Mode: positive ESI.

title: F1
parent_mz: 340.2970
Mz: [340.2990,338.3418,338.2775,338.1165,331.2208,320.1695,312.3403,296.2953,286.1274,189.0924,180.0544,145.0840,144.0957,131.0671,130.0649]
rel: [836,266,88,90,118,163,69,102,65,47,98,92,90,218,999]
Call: Candidate ion formulas, none certain: C19H38N3O2+ (score 0.17, explains 51%). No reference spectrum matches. tR 12.2 min.

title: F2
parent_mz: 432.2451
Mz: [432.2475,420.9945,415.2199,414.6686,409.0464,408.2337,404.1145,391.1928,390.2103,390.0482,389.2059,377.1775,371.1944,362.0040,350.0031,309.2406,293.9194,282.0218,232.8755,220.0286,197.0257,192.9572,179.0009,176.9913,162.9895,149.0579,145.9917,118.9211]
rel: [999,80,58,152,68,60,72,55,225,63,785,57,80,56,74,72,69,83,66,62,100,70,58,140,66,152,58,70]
label: ["precursor",null,"C19H37NaO6P+",null,null,null,null,null,null,null,"C17H35NaO6P+",null,"C17H33NaO5P+",null,null,"C17H34NaO3+",null,null,null,null,null,null,null,"C3H7NaO5P+",null,null,null,null]
Call: Tentatively the lipid LPE O-14:1 (C19H40NO6P, [M+Na]+). This ion alone may not settle the call. Confidence 0.69. tR 8.4 min.

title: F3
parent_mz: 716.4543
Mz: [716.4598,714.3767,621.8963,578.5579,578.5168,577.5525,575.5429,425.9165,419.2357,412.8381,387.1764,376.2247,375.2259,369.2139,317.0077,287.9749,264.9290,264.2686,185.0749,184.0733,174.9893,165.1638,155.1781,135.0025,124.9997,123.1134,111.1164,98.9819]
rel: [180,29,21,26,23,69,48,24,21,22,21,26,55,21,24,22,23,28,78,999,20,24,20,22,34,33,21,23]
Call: Tentatively the lipid PS 31:3 (C37H66NO10P, [M+H]+). Confidence 0.58. tR 12.0 min.

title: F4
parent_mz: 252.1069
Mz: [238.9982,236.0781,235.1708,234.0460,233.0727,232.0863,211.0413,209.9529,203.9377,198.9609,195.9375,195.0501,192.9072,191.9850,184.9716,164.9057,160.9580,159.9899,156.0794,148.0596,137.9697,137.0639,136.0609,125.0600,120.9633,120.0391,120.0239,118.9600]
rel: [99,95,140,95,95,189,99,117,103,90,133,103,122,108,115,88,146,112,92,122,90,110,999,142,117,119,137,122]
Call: Best ion formula, uncertain: C10H14N5O3+. This scan alone may not settle the call. tR 0.5 min.

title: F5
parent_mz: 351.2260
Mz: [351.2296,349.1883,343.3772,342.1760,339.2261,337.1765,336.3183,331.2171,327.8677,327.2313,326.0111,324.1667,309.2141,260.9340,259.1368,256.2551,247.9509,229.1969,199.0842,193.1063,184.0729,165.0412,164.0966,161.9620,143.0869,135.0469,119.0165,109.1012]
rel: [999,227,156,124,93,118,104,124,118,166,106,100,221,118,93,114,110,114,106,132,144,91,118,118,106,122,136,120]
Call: Mass differences fit HF to 331.2171, C2H2O to 309.2141. Formula: undetermined. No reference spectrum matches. tR 11.6 min.

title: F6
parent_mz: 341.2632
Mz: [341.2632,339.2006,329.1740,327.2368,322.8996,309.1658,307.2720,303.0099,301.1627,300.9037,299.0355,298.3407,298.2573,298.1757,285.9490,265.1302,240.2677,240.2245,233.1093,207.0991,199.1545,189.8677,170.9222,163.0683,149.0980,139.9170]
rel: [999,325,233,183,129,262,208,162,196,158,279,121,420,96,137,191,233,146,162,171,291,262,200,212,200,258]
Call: Mass differences fit H2S to 307.2720, HNCO to 298.2573. Formula: undetermined. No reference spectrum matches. tR 10.5 min.

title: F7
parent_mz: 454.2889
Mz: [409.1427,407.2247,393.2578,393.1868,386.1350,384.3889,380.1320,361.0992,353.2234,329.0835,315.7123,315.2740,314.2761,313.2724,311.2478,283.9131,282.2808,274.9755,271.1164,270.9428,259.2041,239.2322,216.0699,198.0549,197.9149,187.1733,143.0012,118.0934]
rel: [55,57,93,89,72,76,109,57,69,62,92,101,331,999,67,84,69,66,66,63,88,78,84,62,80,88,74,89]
label: [null,null,null,null,null,null,null,null,"C20H34O3P+",null,null,null,null,"C19H37O3+",null,null,"C18H36NO+",null,null,null,"C18H27O+",null,null,null,null,null,null,null]
Call: Best ion formula, uncertain: C21H45NO7P+. Likely class: Glycerophospholipids. This scan alone may not settle the call. Confidence 0.87. tR 8.9 min.

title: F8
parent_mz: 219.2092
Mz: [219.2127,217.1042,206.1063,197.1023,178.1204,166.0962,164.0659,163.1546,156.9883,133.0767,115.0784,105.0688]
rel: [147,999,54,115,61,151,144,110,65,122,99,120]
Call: Best ion formula, uncertain: C16H27+. May be an in-source fragment. Some main peaks are unassigned, so the spectrum may be mixed. tR 11.5 min.

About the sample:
Sample origin: Fusobacterium periodonticum
MS platform: maXis
Material: biofilm extract
Project: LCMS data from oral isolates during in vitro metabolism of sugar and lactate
Keywords: oral bacteria
